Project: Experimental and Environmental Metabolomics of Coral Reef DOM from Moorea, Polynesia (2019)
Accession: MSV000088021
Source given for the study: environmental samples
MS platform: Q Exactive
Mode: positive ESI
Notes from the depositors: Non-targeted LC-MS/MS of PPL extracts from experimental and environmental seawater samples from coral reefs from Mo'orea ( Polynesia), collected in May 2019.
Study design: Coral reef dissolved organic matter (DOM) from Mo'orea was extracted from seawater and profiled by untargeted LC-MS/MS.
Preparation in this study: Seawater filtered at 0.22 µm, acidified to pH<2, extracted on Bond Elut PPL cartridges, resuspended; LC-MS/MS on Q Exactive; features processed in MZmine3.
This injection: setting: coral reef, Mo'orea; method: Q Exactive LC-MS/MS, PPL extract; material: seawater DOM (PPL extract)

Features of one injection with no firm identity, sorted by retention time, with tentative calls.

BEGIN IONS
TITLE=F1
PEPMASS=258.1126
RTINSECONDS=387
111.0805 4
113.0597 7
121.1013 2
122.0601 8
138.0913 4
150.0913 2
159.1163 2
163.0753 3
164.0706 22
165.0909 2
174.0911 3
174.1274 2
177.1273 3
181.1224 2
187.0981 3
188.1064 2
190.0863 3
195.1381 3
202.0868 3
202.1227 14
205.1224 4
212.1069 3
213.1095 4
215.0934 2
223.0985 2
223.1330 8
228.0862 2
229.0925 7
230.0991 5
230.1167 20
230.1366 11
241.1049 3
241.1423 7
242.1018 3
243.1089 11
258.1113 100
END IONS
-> Ion C15H16NO3+, likely [M+H]+ of C15H15NO3; structure open.

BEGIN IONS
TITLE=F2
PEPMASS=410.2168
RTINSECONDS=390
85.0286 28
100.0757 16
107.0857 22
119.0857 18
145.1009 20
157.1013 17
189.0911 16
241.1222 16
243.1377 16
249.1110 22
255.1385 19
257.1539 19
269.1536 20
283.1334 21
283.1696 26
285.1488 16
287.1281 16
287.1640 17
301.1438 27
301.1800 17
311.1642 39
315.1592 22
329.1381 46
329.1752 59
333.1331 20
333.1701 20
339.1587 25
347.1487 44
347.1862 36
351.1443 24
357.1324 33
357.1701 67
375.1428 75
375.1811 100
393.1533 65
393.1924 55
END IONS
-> Neutral losses: H2O + NH3 to 375.1811, C3H9N to 351.1443. Fragments with one fitting formula: 157.1013 C12H13+, 145.1009 C11H13+, 119.0857 C9H11+, 107.0857 C8H11+, 100.0757 C5H10NO+, 85.0286 C4H5O2+.

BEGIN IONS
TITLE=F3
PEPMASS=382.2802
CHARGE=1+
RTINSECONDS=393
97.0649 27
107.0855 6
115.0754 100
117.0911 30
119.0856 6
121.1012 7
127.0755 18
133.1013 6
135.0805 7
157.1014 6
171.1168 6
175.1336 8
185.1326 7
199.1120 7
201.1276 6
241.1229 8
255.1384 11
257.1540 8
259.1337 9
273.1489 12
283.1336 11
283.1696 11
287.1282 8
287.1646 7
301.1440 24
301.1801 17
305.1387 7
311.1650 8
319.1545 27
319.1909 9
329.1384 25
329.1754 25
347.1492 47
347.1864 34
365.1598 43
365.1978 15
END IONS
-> Ion C18H40NO7+, likely [M+NH4]+ of C18H36O7; structure open. Much of the strong signal is not assigned to this ion.

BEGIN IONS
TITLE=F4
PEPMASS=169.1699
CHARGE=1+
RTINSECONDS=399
79.0544 4 C6H7+
81.0701 22 C6H9+
86.0965 89 C5H12N+
91.0542 5 C7H7+
93.0699 6
95.0492 4
95.0855 15 C7H11+
107.0856 5
109.0649 13
109.1012 34 C8H13+
111.0804 6
113.1073 9 C6H13N2+
119.0856 6
123.0804 10
123.1168 25 C9H15+
124.1120 7 C8H14N+
125.1073 8 C7H13N2+
133.1012 4
137.0962 6
141.0910 7
151.0756 5
151.1118 6
169.1700 100 C10H21N2+ precursor
END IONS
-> Ion C10H21N2+, likely [M+H]+ of C10H20N2; structure open. Confidence 0.83.

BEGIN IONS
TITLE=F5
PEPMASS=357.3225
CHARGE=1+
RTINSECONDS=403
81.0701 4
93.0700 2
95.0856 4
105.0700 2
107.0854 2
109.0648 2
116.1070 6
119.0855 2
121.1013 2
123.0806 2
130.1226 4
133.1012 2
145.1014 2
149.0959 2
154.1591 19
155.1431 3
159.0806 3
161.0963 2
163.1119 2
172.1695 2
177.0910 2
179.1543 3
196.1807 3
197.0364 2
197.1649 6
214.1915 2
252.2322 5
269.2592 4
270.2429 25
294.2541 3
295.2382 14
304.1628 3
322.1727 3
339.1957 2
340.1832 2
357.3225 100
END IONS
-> Fragments with one fitting formula: 172.1695 C10H22NO+, 155.1431 C10H19O+, 154.1591 C10H20N+, 149.0959 C10H13O+, 145.1014 C11H13+, 133.1012 C10H13+, 130.1226 C7H16NO+, 123.0806 C8H11O+, 121.1013 C9H13+, 119.0855 C9H11+, 116.1070 C6H14NO+, 109.0648 C7H9O+, 107.0854 C8H11+, 105.0700 C8H9+, 95.0856 C7H11+, 93.0700 C7H9+, 81.0701 C6H9+. Candidate ion formulas, none certain: C19H41N4O2+ 0.29.

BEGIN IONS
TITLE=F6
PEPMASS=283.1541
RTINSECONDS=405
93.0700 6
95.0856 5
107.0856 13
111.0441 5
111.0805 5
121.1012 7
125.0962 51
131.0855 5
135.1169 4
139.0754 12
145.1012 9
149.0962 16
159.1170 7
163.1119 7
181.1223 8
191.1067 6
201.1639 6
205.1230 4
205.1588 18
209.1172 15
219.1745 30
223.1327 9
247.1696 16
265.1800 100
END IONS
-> Ion C15H23O5+, likely [M+H]+ of C15H22O5; structure open.

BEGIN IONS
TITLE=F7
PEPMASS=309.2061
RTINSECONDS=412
81.0702 16 C6H9+
83.0493 17 C5H7O+
93.0699 19 C7H9+
95.0856 17 C7H11+
104.0707 17
107.0856 20 C8H11+
109.0648 28 C7H9O+
109.1013 26 C8H13+
111.0805 18 C7H11O+
119.0855 18 C9H11+
121.1012 21 C9H13+
123.0805 23 C8H11O+
133.1012 18 C10H13+
135.0803 16 C9H11O+
145.1013 18 C11H13+
149.0234 44 C8H5O3+
149.0962 19 C10H13O+
151.0755 58 C9H11O2+
159.1171 17 C12H15+
171.1175 16
173.1330 20 C13H17+
177.0911 37 C11H13O2+
189.1274 42 C13H17O+
207.1380 51 C13H19O2+
215.1434 21 C15H19O+
217.1225 20
233.1538 25 C15H21O2+
235.1328 30 C14H19O3+
241.1995 26
245.1538 21 C16H21O2+
255.1384 16
273.1476 25
273.1836 21
291.1581 34
291.1942 46
309.2046 100 C18H29O4+ precursor
END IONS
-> Ion C18H29O4+, likely [M+H]+ of C18H28O4; structure open. Confidence 0.81.

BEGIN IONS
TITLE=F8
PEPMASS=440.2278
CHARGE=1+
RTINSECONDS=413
81.0701 16 C6H9+
93.0700 16 C7H9+
95.0491 18 C6H7O+
95.0855 20 C7H11+
97.0650 17 C6H9O+
99.0442 20 C5H7O2+
107.0856 25 C8H11+
109.0651 19 C7H9O+
109.1014 18 C8H13+
119.0856 19 C9H11+
121.1012 21 C9H13+
127.0756 20 C7H11O2+
133.1014 19 C10H13+
135.0807 17 C9H11O+
145.1012 17 C11H13+
149.0961 16 C10H13O+
159.1170 16 C12H15+
213.1279 16 C15H17O+
295.1704 16 C20H23O2+
299.1655 24
313.1812 27
323.1655 18
331.1924 19
341.1763 37
345.1714 25
359.1489 17 C20H23O6+
359.1869 54
363.1816 18 C20H27O6+
369.1688 23 C22H25O5+
377.1597 25 C20H25O7+
377.1983 26
387.1814 65 C22H27O6+
405.1531 31
405.1925 100
423.1623 22
423.2113 38
END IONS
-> Ion C22H34NO8+, likely [M+NH4]+ of C22H30O8; structure open. Confidence 0.97.

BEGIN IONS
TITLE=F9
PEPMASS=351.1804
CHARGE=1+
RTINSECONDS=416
81.0701 38 C6H9+
93.0699 34 C7H9+
95.0857 41 C7H11+
105.0699 42 C8H9+
107.0857 43 C8H11+
109.0649 36 C7H9O+
109.1013 48 C8H13+
119.0856 53 C9H11+
121.1013 42 C9H13+
123.0804 36 C8H11O+
133.1013 45 C10H13+
145.1013 50 C11H13+
149.0961 35 C10H13O+
151.0753 40 C9H11O2+
157.1014 40 C12H13+
159.1171 42 C12H15+
171.1169 43 C13H15+
173.1326 37 C13H17+
175.1120 38 C12H15O+
185.1324 36 C14H17+
213.1273 35 C15H17O+
231.1380 36 C15H19O2+
241.1589 36 C17H21O+
245.1539 37 C16H21O2+
259.1341 37
269.1548 39 C18H21O2+
273.1498 37
287.1653 75 C18H23O3+
305.1761 36
315.1602 64 C19H23O4+
315.1970 43
319.1541 41 C18H23O5+
333.1707 100 C19H25O5+
333.2076 49
334.1729 42
351.1812 88 C19H27O6+ precursor
END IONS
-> Ion C19H27O6+, likely [M+H]+ of C19H26O6; structure open. Confidence 0.89.

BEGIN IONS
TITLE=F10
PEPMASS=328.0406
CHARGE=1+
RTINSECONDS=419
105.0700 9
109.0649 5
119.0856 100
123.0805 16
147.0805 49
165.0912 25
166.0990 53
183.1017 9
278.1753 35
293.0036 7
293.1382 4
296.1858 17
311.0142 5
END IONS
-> Fragments with one fitting formula: 123.0805 C8H11O+, 119.0856 C9H11+, 109.0649 C7H9O+, 105.0700 C8H9+. Candidate ion formulas, none certain: C14H15ClNO4S+ 0.31.

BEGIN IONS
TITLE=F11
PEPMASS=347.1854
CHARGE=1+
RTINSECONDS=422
81.0701 18 C6H9+
93.0700 18 C7H9+
95.0490 16 C6H7O+
95.0855 17 C7H11+
105.0699 16 C8H9+
107.0856 24 C8H11+
119.0855 24 C9H11+
121.1011 16 C9H13+
123.0805 17 C8H11O+
133.1013 18 C10H13+
135.0806 17 C9H11O+
145.1011 20 C11H13+
147.0804 16 C10H11O+
151.0753 20 C9H11O2+
157.1014 16 C12H13+
159.1172 19 C12H15+
161.0961 18 C11H13O+
171.1169 20 C13H15+
173.0961 17 C12H13O+
187.1116 16 C13H15O+
227.1176 27
229.0973 23
255.1137 93
255.1736 17 C18H23O+
269.1542 17 C18H21O2+
271.1080 53
283.1075 19
283.1694 42 C19H23O2+
287.1650 22 C18H23O3+
297.1232 100
301.1799 29 C19H25O3+
311.1646 28 C20H23O3+
315.1327 36
329.1458 50
329.1762 40
347.1857 100 C20H27O5+ precursor
END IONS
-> Tentative composition C20H27O5+. Confidence 0.82.

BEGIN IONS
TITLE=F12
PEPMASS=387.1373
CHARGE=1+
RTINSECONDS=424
105.0335 100 C7H5O+
122.0600 10 C7H8NO+
146.0601 6 C9H8NO+
148.0757 33 C9H10NO+
174.0550 8 C10H8NO2+
176.0529 32 C10H10NS+
205.0319 12 C11H9O2S+
217.0973 10 C12H13N2O2+
280.0792 10 C17H14NOS+
298.0897 19 C17H16NO2S+
326.0846 10 C18H16NO3S+
END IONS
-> Ion C20H23N2O4S+, likely [M+H]+ of C20H22N2O4S; structure open. Confidence 0.90.

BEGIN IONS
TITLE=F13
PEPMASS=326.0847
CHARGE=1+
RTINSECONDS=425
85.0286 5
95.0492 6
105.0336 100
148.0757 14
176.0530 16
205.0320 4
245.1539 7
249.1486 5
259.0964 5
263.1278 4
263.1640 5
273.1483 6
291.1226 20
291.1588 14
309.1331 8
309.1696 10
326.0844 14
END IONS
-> Candidate ion formulas, none certain: C18H16NO3S+ 0.72; C12H17NNaO8+ 0.11. Top candidate: [M+H]+ of C18H15NO3S. If C18H16NO3S+: assigned ions: 205.0320 C11H9O2S+, 176.0530 C10H10NS+, 148.0757 C9H10NO+, 105.0336 C7H5O+, 95.0492 C6H7O+, 85.0286 C4H5O2+.

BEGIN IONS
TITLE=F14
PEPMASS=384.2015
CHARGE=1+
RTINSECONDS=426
93.0699 17 C7H9+
95.0492 15 C6H7O+
95.0856 20 C7H11+
107.0856 21 C8H11+
109.0649 15 C7H9O+
109.1011 17 C8H13+
119.0857 22 C9H11+
121.1012 17 C9H13+
123.0803 17 C8H11O+
133.1014 20 C10H13+
135.1168 15 C10H15+
145.1015 15 C11H13+
149.0235 16 C8H5O3+
157.1012 16 C12H13+
159.1169 18 C12H15+
173.1325 16 C13H17+
229.1226 15
243.1385 21 C16H19O2+
257.1541 22 C17H21O2+
261.1491 19 C16H21O3+
275.1644 18 C17H23O3+
285.1489 28 C18H21O3+
285.1848 18
289.1439 23 C17H21O4+
303.1595 56 C18H23O4+
303.1958 20
307.1543 76 C17H23O5+
313.1432 18 C19H21O4+
313.1800 21
321.1697 54 C18H25O5+
331.1541 51 C19H23O5+
331.1909 42
335.1493 18 C18H23O6+
349.1647 100 C19H25O6+
349.2019 40
367.1756 68 C19H27O7+
END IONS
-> Ion C19H30NO7+, likely [M+NH4]+ of C19H26O7; structure open. This scan alone may not settle the call. Confidence 0.92.

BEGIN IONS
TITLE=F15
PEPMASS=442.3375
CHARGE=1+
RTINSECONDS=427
89.0598 7 C4H9O2+
99.0441 14 C5H7O2+
99.0805 5 C6H11O+
115.0754 10 C6H11O2+
117.0911 100 C6H13O2+
175.1330 40 C9H19O3+
233.1748 13 C12H25O4+
251.1852 6 C12H27O5+
425.3111 12 C21H45O8+
END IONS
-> Likely PPG (7), CC(O)COC(C)COC(C)COC(C)COC(C)COC(C)COC(C)CO (C21H44O8, [M+NH4]+). Confidence 0.73.
Chance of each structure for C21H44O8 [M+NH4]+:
  PPG (7), CC(O)COC(C)COC(C)COC(C)COC(C)COC(C)COC(C)CO, p=73%
  CC(O)COCC(C)OCC(C)OCC(C)OCC(C)OCC(C)OCC(C)O, p=4%
  something else, p=23%
